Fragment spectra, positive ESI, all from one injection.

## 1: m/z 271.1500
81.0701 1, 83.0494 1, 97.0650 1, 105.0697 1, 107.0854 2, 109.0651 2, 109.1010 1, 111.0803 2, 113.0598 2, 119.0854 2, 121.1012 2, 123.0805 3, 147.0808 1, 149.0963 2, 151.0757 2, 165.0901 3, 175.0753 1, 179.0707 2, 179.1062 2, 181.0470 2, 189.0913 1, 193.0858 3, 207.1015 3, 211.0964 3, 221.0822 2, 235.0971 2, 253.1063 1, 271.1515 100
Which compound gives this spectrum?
Low-mass fragments fit 121.1012 C9H13+, 119.0854 C9H11+, 109.1010 C8H13+, 107.0854 C8H11+, 105.0697 C8H9+, 81.0701 C6H9+. Retention time: 269 s.

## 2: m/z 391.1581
149.0237 19 [C8H5O3+], 167.0342 1 [C8H7O4+], 333.1522 31 [C13H26NaO8+ loss of C2H2O2], 373.1298 1, 391.1577 100 [C15H28NaO10+ precursor]
Which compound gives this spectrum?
Likely formula C15H28O10 ([M+Na]+, ion C15H28NaO10+). Retention time: 249 s.
Chance of each structure for C15H28O10 [M+Na]+: COC(=O)COCCOCCOCCOCCOCCOCC(=O)O: 0.45; something else: 0.55

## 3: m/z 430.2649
87.0443 100 [C4H7O2+], 89.0599 67 [C4H9O2+], 103.0390 52 [C4H7O3+], 103.0756 10 [C5H11O2+], 117.0547 65 [C5H9O3+], 131.0707 18 [C6H11O3+], 133.0862 57 [C6H13O3+], 147.0657 5 [C6H11O4+], 163.0962 4, 175.0968 13 [C8H15O4+], 177.1124 19 [C8H17O4+], 239.1488 9 [C10H23O6+ loss of C8H17NO4], 269.1596 3, 297.1537 5 [C12H25O8+ loss of C6H15NO2], 331.1194 5, 349.1263 4, 377.1223 3, 395.1316 9, 413.2385 15 [C18H37O10+ loss of NH3], 430.2675 4 [C18H40NO10+ precursor]
Identity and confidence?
Likely formula C18H36O10 ([M+NH4]+, ion C18H40NO10+). Retention time: 273 s.

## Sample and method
Organism: Pseudo-nitzschia multiseries
Acquired on: Q-Exactive
Study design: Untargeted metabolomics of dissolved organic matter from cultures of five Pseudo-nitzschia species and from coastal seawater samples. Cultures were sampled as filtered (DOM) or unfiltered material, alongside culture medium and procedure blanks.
Extract: filtered (DOM)
Material: culture dissolved organic matter
Study: Pseudonitzschia Metabolomes
Repository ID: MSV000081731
